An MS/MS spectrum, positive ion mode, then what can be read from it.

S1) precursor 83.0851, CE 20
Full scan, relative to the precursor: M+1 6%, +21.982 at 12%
> 55.053 100 C4H7+
> 41.041 19
> 65.027 7
Interpretation: Composition C6H11+; not identified further. This scan alone may not settle the call. Retention time: 7.9 min.

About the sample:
Organism: Homo sapiens
Instrument: Bruker TIMS tof MS
Extract: FASP residue (concentrate)
Material: urine
Sample metadata: chromatography: Reversed phase; Bruker Intensity Solo 1.8 C18-2 (2.1 × 100 mm 1.8 μm 90 Å)
Project: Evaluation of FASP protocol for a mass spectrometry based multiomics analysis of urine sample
